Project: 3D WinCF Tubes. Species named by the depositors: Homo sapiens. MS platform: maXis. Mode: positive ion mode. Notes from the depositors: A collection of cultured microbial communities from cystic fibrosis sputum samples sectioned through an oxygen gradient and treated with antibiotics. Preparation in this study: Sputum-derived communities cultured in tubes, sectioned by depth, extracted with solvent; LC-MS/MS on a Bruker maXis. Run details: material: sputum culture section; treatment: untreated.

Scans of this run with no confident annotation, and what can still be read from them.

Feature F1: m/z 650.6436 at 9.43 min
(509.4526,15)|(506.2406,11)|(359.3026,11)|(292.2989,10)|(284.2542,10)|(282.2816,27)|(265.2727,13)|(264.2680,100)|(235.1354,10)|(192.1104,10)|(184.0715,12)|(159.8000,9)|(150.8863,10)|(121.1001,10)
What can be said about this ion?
Probably Cer 42:1;O2, C42H83NO3, as [M+H]+.
Peak assignments: m/z 292.2989 C20H38N+; m/z 264.2680 C18H34N+; m/z 121.1001 C9H13+

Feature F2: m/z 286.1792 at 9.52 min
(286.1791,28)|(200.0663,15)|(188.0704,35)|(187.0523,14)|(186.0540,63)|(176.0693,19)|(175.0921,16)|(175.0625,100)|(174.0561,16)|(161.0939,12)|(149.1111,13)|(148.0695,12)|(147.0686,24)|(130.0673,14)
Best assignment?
Likely formula C18H23NO2 ([M+H]+, ion C18H24NO2+).
Peak assignments: m/z 286.1791 C18H24NO2+ precursor; m/z 188.0704 C11H10NO2+ (loss of C7H14); m/z 186.0540 C11H8NO2+; m/z 176.0693 C10H10NO2+

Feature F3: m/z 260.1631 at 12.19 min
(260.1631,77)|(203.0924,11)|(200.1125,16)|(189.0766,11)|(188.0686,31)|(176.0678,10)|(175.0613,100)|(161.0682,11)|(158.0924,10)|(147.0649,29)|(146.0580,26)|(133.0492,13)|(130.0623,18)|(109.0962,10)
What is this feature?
Likely 2-heptyl-3-hydroxy-4(1H)-Quinolone, CCCCCCCc1nc2ccccc2c(O)c1O or a close isomer (C16H21NO2, [M+H]+). Class: Quinolines and derivatives.
Chance of each structure for C16H21NO2 [M+H]+: 2-heptyl-3-hydroxy-4(1H)-Quinolone, CCCCCCCc1nc2ccccc2c(O)c1O: 0.43; none of these: 0.57
Peak assignments: m/z 260.1631 C16H22NO2+ precursor; m/z 188.0686 C11H10NO2+ (loss of C5H12)

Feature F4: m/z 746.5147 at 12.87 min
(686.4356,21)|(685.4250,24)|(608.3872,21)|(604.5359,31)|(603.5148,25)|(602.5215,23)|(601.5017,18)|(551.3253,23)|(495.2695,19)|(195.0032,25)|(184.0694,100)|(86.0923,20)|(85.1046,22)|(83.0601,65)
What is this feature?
By mass alone: 83.0601 C4H7N2+. No formula scored well. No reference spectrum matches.
